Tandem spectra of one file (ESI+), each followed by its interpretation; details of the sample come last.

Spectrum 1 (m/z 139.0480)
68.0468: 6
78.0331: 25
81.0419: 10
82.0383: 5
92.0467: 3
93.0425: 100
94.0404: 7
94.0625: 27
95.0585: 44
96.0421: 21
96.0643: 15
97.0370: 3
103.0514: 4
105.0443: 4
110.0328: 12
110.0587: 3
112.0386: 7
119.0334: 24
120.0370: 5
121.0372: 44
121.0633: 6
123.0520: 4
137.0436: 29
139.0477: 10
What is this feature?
Losses from the precursor: H2O to 121.0372, HNCO to 96.0421, CO2 to 95.0585, CH2O2 to 93.0425. By mass alone: 112.0386 C5H6NO2+, 110.0328 C4H4N3O+, 78.0331 C5H4N+. Retention time: 0.3 min.

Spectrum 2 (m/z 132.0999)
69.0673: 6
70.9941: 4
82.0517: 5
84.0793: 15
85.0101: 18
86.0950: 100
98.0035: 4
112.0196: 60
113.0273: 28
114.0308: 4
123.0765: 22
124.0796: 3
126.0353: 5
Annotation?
C6H14NO2+; most likely C6H13NO2 as [M+H]+. No structure assigned. Much of the strong signal is not assigned to this ion. Retention time: 0.3 min.

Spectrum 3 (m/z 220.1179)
72.0789: 1
74.0585: 2
84.0424: 1
84.0791: 2
119.0329: 11 [C5H3N4+]
121.0485: 4
135.0613: 1
136.0599: 9 [C5H6N5+ (C5H8O lost)]
137.0448: 2
148.0596: 100 [C6H6N5+ (C4H8O lost)]
149.0626: 6
159.0656: 1
160.0594: 10 [C7H6N5+ (C3H8O lost)]
162.0762: 4
185.0797: 3
202.1076: 6 [C10H12N5+ (H2O lost)]
220.1174: 27 [precursor]
What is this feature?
[M+H]+ of C10H13N5O; best candidate, uncertain: Zeatin, CC(=CCNc1nc[nH]c2ncnc1-2)CO. Class: Imidazopyrimidines. Estimated probability 0.58. Retention time: 0.3 min.
Possible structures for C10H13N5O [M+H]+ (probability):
  0.58 Zeatin, CC(=CCNc1nc[nH]c2ncnc1-2)CO
  0.09 3-ethyl-1-(7H-purin-6-yl)azetidin-3-ol, CCC1(O)CN(c2ncnc3nc[nH]c23)C1
  0.33 other

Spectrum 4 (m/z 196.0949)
72.0781: 2
82.0648: 2
83.0487: 4 [C5H7O+]
84.0789: 11 [C5H10N+]
86.0941: 4
92.0483: 3
94.0637: 5 [C6H8N+]
96.0425: 100 [C5H6NO+]
101.0563: 8
107.0700: 8 [C4H11O3+ (C6H3N lost)]
108.0446: 3
110.0664: 5
119.0592: 4
122.0585: 4
123.0670: 3
124.0370: 3
126.0527: 8 [C6H8NO2+ (C4H6O lost)]
130.0859: 2
133.0728: 6
134.0585: 4
135.0889: 3
136.0721: 5
137.0410: 2
138.0516: 5
146.0542: 2
148.0740: 7 [C9H10NO+ (CH4O2 lost)]
149.0712: 4
150.0873: 2
152.0741: 11
161.0695: 2
163.0640: 3
178.0832: 3
179.0801: 3
194.0776: 5
194.1147: 6
196.0952: 14 [precursor]
Best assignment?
C10H14NO3+; most likely C10H13NO3 as [M+H]+. No structure assigned. Estimated probability 0.81. Retention time: 0.3 min.

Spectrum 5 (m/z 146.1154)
70.0641: 6 [C4H8N+ (C3H8O2 lost)]
72.0841: 4
83.0488: 8 [C5H7O+ (C2H9NO lost)]
84.0424: 100 [C4H6NO+ (C3H10O lost)]
84.0791: 54 [C5H10N+ (C2H6O2 lost)]
86.0950: 5 [C5H12N+ (C2H4O2 lost)]
87.0423: 16 [C4H7O2+ (C3H9N lost)]
101.0573: 5
102.0543: 5 [C4H8NO2+ (C3H8 lost)]
103.0552: 10
112.0215: 5
113.0246: 14
120.0798: 7
126.0353: 7
128.1034: 4
144.0467: 5
144.0979: 6
146.1151: 22 [precursor]
What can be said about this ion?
Best ion formula, uncertain: C7H16NO2+. Estimated probability 0.90. Retention time: 0.4 min.

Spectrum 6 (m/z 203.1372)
70.0633: 6 [C4H8N+]
72.0798: 5 [C4H10N+]
84.0417: 21
84.0788: 26 [C5H10N+]
86.0947: 100 [C5H12N+]
87.0984: 8
94.0633: 8 [C6H8N+]
95.0574: 6
96.0427: 8 [C5H6NO+]
98.0942: 5 [C6H12N+]
103.0544: 6
106.0637: 6 [C7H8N+ (C2H11NO3 lost)]
107.0709: 63 [C7H9N+•]
110.0655: 12
111.0437: 5 [C6H7O2+ (C3H12N2O lost)]
112.0723: 7
112.1104: 9 [C7H14N+ (C2H5NO3 lost)]
114.0587: 16
116.0668: 5
120.0790: 14
125.0452: 15 [C6H7NO2+•]
129.1021: 8
130.0514: 6
130.0856: 6 [C6H12NO2+ (C3H7NO lost)]
131.0720: 7
132.0783: 10 [C9H10N+ (H9NO3 lost)]
134.0565: 7
140.0676: 9
144.0784: 28
146.0941: 7
158.0933: 49
159.1014: 18
172.0769: 6
176.1064: 5
186.0906: 25
187.0972: 20
What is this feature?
C9H19N2O3+; most likely C9H18N2O3 as [M+H]+. No structure assigned. Estimated probability 0.71. Retention time: 0.4 min.

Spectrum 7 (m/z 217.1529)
70.0639: 11 [C4H8N+]
72.0796: 100 [C4H10N+]
73.0826: 4
74.0580: 8
83.0601: 2
84.0438: 2
84.0792: 18 [C5H10N+]
85.0816: 1
86.0926: 3
98.0596: 2
102.0534: 1
103.0539: 2
108.0777: 2
110.0678: 3
116.0680: 16
118.0841: 5 [C5H12NO2+ (C5H9NO lost)]
119.0342: 5
120.0777: 2
121.0478: 3
126.0905: 1
130.0837: 5 [C6H12NO2+ (C4H9NO lost)]
134.0559: 3
136.0592: 6
137.0427: 1
140.0718: 1
146.0928: 1
148.0594: 51
149.0641: 2
152.0679: 2
158.0823: 2
160.0612: 8
162.0744: 3
173.0706: 2
200.1222: 1
202.1078: 4
203.0219: 3
Which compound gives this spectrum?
C10H21N2O3+; most likely C10H20N2O3 as [M+H]+. No structure assigned. A better scan would help confirm this. Estimated probability 0.90. Retention time: 0.4 min.

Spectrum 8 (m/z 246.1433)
69.0684: 6 [C5H9+]
70.0285: 4 [C3H4NO+]
70.0643: 4 [C4H8N+]
72.0795: 4 [C4H10N+]
84.0422: 18
84.0794: 11 [C5H10N+]
85.0384: 27 [C3H5N2O+]
86.0945: 23 [C5H12N+]
87.0530: 16
96.0785: 15
98.0216: 21 [C4H4NO2+]
100.0736: 8 [C5H10NO+]
110.0215: 70 [C5H4NO2+]
111.0243: 5
113.1051: 49 [C6H13N2+]
114.0634: 8
114.1078: 7
116.0684: 5 [C5H10NO2+]
120.0785: 11
124.0373: 23 [C6H6NO2+]
129.1013: 5 [C6H13N2O+]
130.0846: 6 [C6H12NO2+]
132.0996: 5 [C6H14NO2+]
138.0339: 4
138.0900: 7 [C8H12NO+]
141.1004: 100 [C7H13N2O+]
142.1029: 7
155.1166: 8 [C8H15N2O+ (C2H5NO3 lost)]
159.0883: 4
166.0843: 56 [C9H12NO2+ (CH8N2O2 lost)]
175.1189: 5
183.1106: 7 [C9H15N2O2+ (CH5NO2 lost)]
184.0416: 6
187.1056: 15 [C8H15N2O3+ (C2H5NO lost)]
212.0893: 12
246.1455: 6
Annotation?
[M+H]+ of C10H19N3O4; a weak lead is Asn-Leu, CC(C)CC(NC(=O)C(N)CC(N)=O)C(=O)O or something close to it. Estimated probability 0.63. Retention time: 0.5 min.
Possible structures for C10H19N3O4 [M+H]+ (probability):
  0.63 Asn-Leu, CC(C)CC(NC(=O)C(N)CC(N)=O)C(=O)O
  0.04 Asparaginyl-Isoleucine, CCC(C)C(NC(=O)C(N)CC(N)=O)C(=O)O
  0.33 other

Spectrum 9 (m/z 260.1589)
69.0696: 2
70.0641: 2
83.0587: 23 [C4H7N2+]
84.0427: 100 [C4H6NO+]
84.0786: 10
85.0268: 2
85.0459: 4
86.0949: 74 [C5H12N+]
87.0980: 6
95.0472: 2
100.0735: 2
101.0685: 4
102.0528: 16 [C4H8NO2+]
110.0685: 4
120.0781: 6
123.0436: 2
129.0632: 20
129.1002: 4 [C6H13N2O+]
130.0472: 4
130.0833: 4
132.0999: 27 [C6H14NO2+]
133.1012: 2
143.1151: 3
148.0592: 2
152.0664: 2
152.1047: 4
168.1369: 11 [C10H18NO+ (CH4N2O3 lost)]
169.1309: 3
196.1426: 14 [C10H18N3O+ (CH2O2 + H2O lost)]
197.1273: 38 [C10H17N2O2+ (CH5NO2 lost)]
198.1292: 4
212.1217: 3
214.1413: 10
215.1424: 2
242.1491: 23
243.1340: 3
Best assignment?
[M+H]+ of C11H21N3O4; a weak lead is Gln-Leu, CC(C)CC(NC(=O)C(N)CCC(N)=O)C(=O)O or something close to it. Estimated probability 0.53. Retention time: 0.5 min.
Possible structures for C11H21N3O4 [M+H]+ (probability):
  0.53 Gln-Leu, CC(C)CC(NC(=O)C(N)CCC(N)=O)C(=O)O
  0.05 Gln-Ile, CCC(C)C(NC(=O)C(N)CCC(N)=O)C(=O)O
  0.42 other

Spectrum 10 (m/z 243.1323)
70.0640: 18 [C4H8N+]
72.0803: 8 [C4H10N+]
83.0598: 16 [C4H7N2+]
84.0425: 63 [C4H6NO+]
84.0791: 42 [C5H10N+]
85.0375: 10
86.0952: 72 [C5H12N+]
95.0600: 15 [C5H7N2+]
96.0790: 12 [C6H10N+]
98.0210: 28
100.0741: 12 [C5H10NO+]
110.0219: 82 [C5H4NO2+]
110.0686: 20
113.1049: 47
120.0787: 15
124.0357: 16
127.0478: 32 [C5H7N2O2+]
129.1011: 22 [C6H13N2O+]
130.0850: 14 [C6H12NO2+]
132.0986: 21
134.0924: 8
136.0726: 9
141.0635: 13 [C6H9N2O2+]
141.1000: 100 [C7H13N2O+]
152.1043: 8 [C9H14NO+ (C2H5NO3 lost)]
163.0845: 9 [C9H11N2O+ (C2H8O3 lost)]
164.0789: 35
166.0848: 45 [C9H12NO2+ (C2H7NO2 lost)]
183.1098: 10 [C9H15N2O2+ (C2H4O2 lost)]
187.1063: 8 [C8H15N2O3+ (C3H4O lost)]
197.1277: 22 [C10H17N2O2+ (CH2O2 lost)]
198.1204: 13
210.0840: 19
212.0901: 16 [C10H14NO4+ (CH5N lost)]
214.1168: 17
241.1498: 10
Which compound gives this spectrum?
Composition C11H19N2O4+; not identified further. A better scan would help confirm this. Estimated probability 0.97. Retention time: 0.5 min.

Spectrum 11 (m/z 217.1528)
60.0455: 5
67.0534: 4 [C5H7+]
70.0642: 23 [C4H8N+]
72.0794: 100 [C4H10N+]
74.0606: 4
84.0417: 6
84.0792: 16 [C5H10N+]
85.0623: 5
86.0949: 60 [C5H12N+]
90.0534: 8 [C3H8NO2+]
95.0474: 9 [C6H7O+]
98.0216: 12 [C4H4NO2+]
103.0510: 5
110.0691: 11
111.0906: 7 [C6H11N2+]
114.0581: 5
116.0687: 45 [C5H10NO2+]
120.0787: 13
124.0729: 21
125.0682: 6
126.0877: 6
132.0434: 5
132.0784: 5 [C9H10N+ (CH11NO3 lost)]
132.1003: 9 [C6H14NO2+ (C4H7NO lost)]
136.0732: 6 [C8H10NO+ (C2H11NO2 lost)]
142.0838: 7 [C7H12NO2+ (C3H9NO lost)]
144.0774: 6
148.0593: 7
151.0636: 4
156.0859: 7
159.0890: 6
172.0750: 9
175.0928: 4
184.0943: 8
188.0728: 9
202.1068: 4
What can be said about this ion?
C10H21N2O3+; most likely C10H20N2O3 as [M+H]+. No structure assigned. Estimated probability 0.85. Retention time: 0.6 min.

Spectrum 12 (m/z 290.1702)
70.0635: 11 [C4H8N+]
72.0792: 14 [C4H10N+]
84.0430: 10 [C4H6NO+]
84.0793: 24 [C5H10N+]
86.0941: 100
98.0942: 48
101.0578: 8 [C5H9O2+]
110.0687: 17
120.0794: 15
123.0426: 8 [C7H7O2+]
126.0896: 74 [C7H12NO+]
127.0913: 8
128.0701: 7 [C6H10NO2+]
128.1053: 8 [C7H14NO+]
129.1004: 24 [C6H13N2O+]
130.0614: 9
130.0824: 13
132.0793: 15 [C9H10N+]
136.0717: 9
143.1174: 43 [C7H15N2O+]
144.0794: 10 [C10H10N+]
144.0999: 92 [C7H14NO2+]
145.1035: 10
154.0836: 7 [C8H12NO2+]
158.0902: 7 [C6H12N3O2+]
159.0896: 37 [C10H11N2+]
160.0770: 9
170.0564: 9
173.1261: 64 [C8H17N2O2+]
175.1168: 20
185.1637: 7 [C10H21N2O+]
187.1406: 8
214.0813: 7
244.1010: 7
288.1182: 11
288.1437: 8
What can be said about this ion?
C12H24N3O5+; most likely C12H23N3O5 as [M+H]+. No structure assigned. Estimated probability 0.90. Retention time: 0.6 min.

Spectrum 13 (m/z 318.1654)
70.0644: 8 [C4H8N+]
84.0436: 15 [C4H6NO+]
84.0788: 17 [C5H10N+]
86.0946: 100 [C5H12N+]
87.0523: 9
102.0526: 25
110.0688: 13
116.0690: 34 [C5H10NO2+]
120.0788: 39
124.0362: 18
128.1058: 13 [C7H14NO+]
129.1009: 17 [C6H13N2O+]
132.0793: 11 [C9H10N+]
132.0990: 18
136.0726: 8
141.0640: 28 [C6H9N2O2+]
141.0992: 13
143.1159: 11 [C7H15N2O+]
144.0792: 8 [C10H10N+]
155.1145: 10
156.0999: 25 [C8H14NO2+]
158.0912: 15 [C6H12N3O2+]
159.0877: 21
160.0746: 12 [C10H10NO+]
161.0899: 13 [C6H13N2O3+]
166.0856: 11 [C9H12NO2+]
170.0566: 7
173.1258: 33 [C8H17N2O2+]
183.1095: 11 [C9H15N2O2+]
197.1245: 12
201.1214: 55 [C9H17N2O3+]
203.1095: 7
211.0850: 22
237.1229: 8
301.1177: 13
302.1202: 8
Best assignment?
C13H24N3O6+; most likely C13H23N3O6 as [M+H]+. No structure assigned. A better scan would help confirm this. Estimated probability 0.75. Retention time: 0.7 min.
Possible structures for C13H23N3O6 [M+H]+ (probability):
  0.09 Gly-Glu-Leu, CC(C)CC(NC(=O)C(CCC(=O)O)NC(=O)CN)C(=O)O
  0.06 Gly-Glu-Ile, CCC(C)C(NC(=O)C(CCC(=O)O)NC(=O)CN)C(=O)O
  0.85 other

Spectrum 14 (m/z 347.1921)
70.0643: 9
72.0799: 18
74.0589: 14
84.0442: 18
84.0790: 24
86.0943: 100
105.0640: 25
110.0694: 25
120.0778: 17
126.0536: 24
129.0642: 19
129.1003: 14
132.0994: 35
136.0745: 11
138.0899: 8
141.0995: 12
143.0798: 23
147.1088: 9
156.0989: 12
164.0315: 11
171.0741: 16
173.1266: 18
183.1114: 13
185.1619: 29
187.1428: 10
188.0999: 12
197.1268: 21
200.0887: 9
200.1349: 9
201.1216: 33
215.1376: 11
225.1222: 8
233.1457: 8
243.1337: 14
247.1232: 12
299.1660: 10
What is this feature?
By mass alone: 171.0741 C7H11N2O3+, 143.0798 C6H11N2O2+, 129.0642 C5H9N2O2+, 105.0640 C3H9N2O2+, 84.0790 C5H10N+, 84.0442 C4H6NO+, 74.0589 C3H8NO+, 72.0799 C4H10N+, 70.0643 C4H8N+. Often a marker: 84.0790 (lysine or pipecolate immonium), 84.0442 (glutamate or glutamine fragment); isomers are possible. Retention time: 0.7 min.

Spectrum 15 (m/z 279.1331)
70.0644: 4 [C4H8N+]
84.0788: 7 [C5H10N+]
86.0944: 4 [C5H12N+]
91.0522: 26 [C7H7+]
107.0482: 4 [C7H7O+]
110.0690: 7
112.0755: 3
114.0344: 2
116.0683: 14 [C5H10NO2+]
118.0632: 4
119.0464: 21
120.0786: 15
121.0639: 5 [C8H9O+]
128.0675: 3
129.0996: 5
130.0838: 4
132.0762: 4
136.0733: 100 [C8H10NO+]
137.0764: 9
138.0517: 3
144.0775: 4
146.0578: 9 [C9H8NO+]
148.0734: 2
156.0744: 2
160.0751: 3
161.0708: 3
162.0868: 2
165.0993: 2
169.1305: 3
175.1214: 3
185.1046: 5 [C12H13N2+ (C2H6O4 lost)]
191.0830: 3
205.0960: 2
231.1152: 3
277.1183: 5
279.1353: 5
Identity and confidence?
[M+H]+ of C14H18N2O4; a weak lead is tyrosyl-proline, NC(Cc1ccc(O)cc1)C(=O)N1CCCC1C(=O)O or something close to it. Class: Carboxylic acids and derivatives. Estimated probability 0.61. Retention time: 0.7 min.
Possible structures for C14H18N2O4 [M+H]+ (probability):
  0.61 tyrosyl-proline, NC(Cc1ccc(O)cc1)C(=O)N1CCCC1C(=O)O
  0.04 NC(Cc1ccccc1)C(=O)N1CC(O)CC1C(=O)O
  0.35 other

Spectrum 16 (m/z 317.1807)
70.0628: 22
72.0798: 20 [C4H10N+]
84.0422: 30
84.0788: 36 [C5H10N+]
86.0946: 100 [C5H12N+]
87.0529: 23
96.0431: 14 [C5H6NO+]
98.0578: 15
99.0533: 25 [C4H7N2O+]
102.0533: 44 [C4H8NO2+]
110.0688: 28
113.0683: 18
116.0686: 97 [C5H10NO2+]
120.0790: 48
124.0368: 64
128.1054: 14 [C7H14NO+]
129.0992: 30
132.0806: 18
132.0992: 49
141.0634: 79 [C6H9N2O2+]
141.1006: 33 [C7H13N2O+]
143.1147: 24
149.0595: 14
155.1160: 22 [C8H15N2O+]
158.0896: 37 [C6H12N3O2+]
159.0769: 43 [C9H9N3+•]
160.0765: 15
161.0898: 27 [C6H13N2O3+]
166.0839: 29 [C9H12NO2+]
169.0590: 15 [C7H9N2O3+]
173.1274: 33 [C8H17N2O2+]
197.1273: 28 [C10H17N2O2+]
201.1210: 50 [C9H17N2O3+]
211.0847: 24
215.1353: 23 [C10H19N2O3+]
315.1924: 37
Which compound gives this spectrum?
C13H25N4O5+; most likely C13H24N4O5 as [M+H]+. No structure assigned. Estimated probability 0.85. Retention time: 0.7 min.

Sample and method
Sample origin: Homo sapiens
Acquired on: maXis
Method: positive polarity, maXis Q-TOF
Material: homogenized human fecal material
Project: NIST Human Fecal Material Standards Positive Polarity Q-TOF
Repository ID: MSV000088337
